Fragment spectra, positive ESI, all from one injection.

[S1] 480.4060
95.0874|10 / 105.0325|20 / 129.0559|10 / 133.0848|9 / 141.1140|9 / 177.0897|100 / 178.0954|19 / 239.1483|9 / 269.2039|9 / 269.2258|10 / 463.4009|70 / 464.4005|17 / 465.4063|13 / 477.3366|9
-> Ion formula probably C29H54NO4+. Estimated probability 0.57. Retention 8.1 min.
Peak formulas, by exact mass: 105.0325 = C7H5O+; 177.0897 = C11H13O2+

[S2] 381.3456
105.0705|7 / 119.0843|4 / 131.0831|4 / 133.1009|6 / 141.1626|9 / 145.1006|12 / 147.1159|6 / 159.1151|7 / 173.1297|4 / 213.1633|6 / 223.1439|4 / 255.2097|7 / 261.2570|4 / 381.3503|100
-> Ion formula probably C28H45+. Estimated probability 0.82. Retention 8.2 min.
Peak formulas, by exact mass: 105.0705 = C8H9+; 119.0843 = C9H11+; 131.0831 = C10H11+; 133.1009 = C10H13+; 141.1626 = C10H21+; 145.1006 = C11H13+; 147.1159 = C11H15+; 159.1151 = C12H15+; 173.1297 = C13H17+; 213.1633 = C16H21+; 255.2097 = C19H27+; 261.2570 = C19H33+; 381.3503 = C28H45+ precursor

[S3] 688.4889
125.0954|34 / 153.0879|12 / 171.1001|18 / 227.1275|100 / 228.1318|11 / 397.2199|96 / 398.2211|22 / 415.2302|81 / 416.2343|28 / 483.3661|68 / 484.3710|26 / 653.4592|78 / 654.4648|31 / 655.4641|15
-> Ion formula probably C37H70NO10+. Retention 8.3 min.
Peak formulas, by exact mass: 125.0954 = C8H13O+; 171.1001 = C9H15O3+; 227.1275 = C12H19O4+; 415.2302 = C21H35O8+; 483.3661 = C28H51O6+; 653.4592 = C37H65O9+ (H2O + NH3 lost)

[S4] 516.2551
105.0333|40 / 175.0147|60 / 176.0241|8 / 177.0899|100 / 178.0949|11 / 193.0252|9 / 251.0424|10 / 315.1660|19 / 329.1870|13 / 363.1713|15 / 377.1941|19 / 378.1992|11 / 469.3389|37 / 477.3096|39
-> C28H38NO8+; most likely C28H34O8 as [M+NH4]+. No structure assigned. This scan alone may not settle the call. Estimated probability 0.78. Retention 9.2 min.
Peak formulas, by exact mass: 105.0333 = C7H5O+; 177.0899 = C11H13O2+; 377.1941 = C21H29O6+

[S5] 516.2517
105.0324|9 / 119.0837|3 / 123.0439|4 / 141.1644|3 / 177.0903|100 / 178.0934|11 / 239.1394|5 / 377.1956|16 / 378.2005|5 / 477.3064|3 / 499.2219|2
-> C28H38NO8+; most likely C28H34O8 as [M+NH4]+. No structure assigned. Likely class: Benzene and substituted derivatives. Estimated probability 0.88. Retention 9.8 min.
Peak formulas, by exact mass: 105.0324 = C7H5O+; 123.0439 = C7H7O2+; 177.0903 = C11H13O2+; 239.1394 = C17H19O+; 377.1956 = C21H29O6+

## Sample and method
Source: Homo sapiens
Instrument: maXis
Material: skin swab
Data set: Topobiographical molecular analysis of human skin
